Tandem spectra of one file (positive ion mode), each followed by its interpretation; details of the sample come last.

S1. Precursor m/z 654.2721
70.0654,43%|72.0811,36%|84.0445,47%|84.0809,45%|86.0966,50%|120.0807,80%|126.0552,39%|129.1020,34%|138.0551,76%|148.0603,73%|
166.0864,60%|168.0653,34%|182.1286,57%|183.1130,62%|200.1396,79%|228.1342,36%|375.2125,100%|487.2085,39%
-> Formula candidates: C26H44N3O16+ (100% of fragment height). If right, neutral C26H43N3O16, [M+H]+. Assuming C26H44N3O16+: peaks explained: 487.2085 C25H31N2O8+, 375.2125 C17H31N2O7+, 228.1342 C10H18N3O3+, 200.1396 C9H18N3O2+, 183.1130 C9H15N2O2+, 182.1286 C9H16N3O+, 168.0653 C8H10NO3+, 166.0864 C9H12NO2+, 148.0603 C5H10NO4+, 138.0551 C7H8NO2+, 126.0552 C6H8NO2+, 120.0807 C8H10N+, 86.0966 C5H12N+, 84.0809 C5H10N+, 84.0445 C4H6NO+, 72.0811 C4H10N+, 70.0654 C4H8N+. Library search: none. Eluted at 32 s.

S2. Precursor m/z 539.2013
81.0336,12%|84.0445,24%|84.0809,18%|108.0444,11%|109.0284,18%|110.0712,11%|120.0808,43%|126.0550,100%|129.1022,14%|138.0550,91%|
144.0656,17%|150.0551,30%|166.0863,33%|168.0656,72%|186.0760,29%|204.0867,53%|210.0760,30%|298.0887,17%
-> Low-mass fragments fit 144.0656 C6H10NO3+, 120.0808 C8H10N+, 110.0712 C5H8N3+, 84.0809 C5H10N+, 84.0445 C4H6NO+, 81.0336 C5H5O+. Formula: undetermined. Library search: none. Eluted at 32 s.

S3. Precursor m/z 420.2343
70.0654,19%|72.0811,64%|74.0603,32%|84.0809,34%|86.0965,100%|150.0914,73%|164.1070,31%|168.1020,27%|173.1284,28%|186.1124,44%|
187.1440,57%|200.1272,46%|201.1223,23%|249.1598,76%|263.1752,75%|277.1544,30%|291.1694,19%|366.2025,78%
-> Precursor loses 3 H2O to 366.2025. Low-mass fragments fit 86.0965 C5H12N+, 84.0809 C5H10N+, 74.0603 C3H8NO+, 72.0811 C4H10N+, 70.0654 C4H8N+. Formula: undetermined. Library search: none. Eluted at 39 s.

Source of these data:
Sample origin: Mus musculus
Acquired on: Q Exactive
Preparation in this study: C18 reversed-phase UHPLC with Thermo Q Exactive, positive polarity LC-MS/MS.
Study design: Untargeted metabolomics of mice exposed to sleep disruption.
Treatment: sleep disruption (group not specified)
Strain: C57BL/6N
Method: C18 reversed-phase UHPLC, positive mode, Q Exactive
Project: ONR MouseStudy
Keywords: Sleep disruption
Accession: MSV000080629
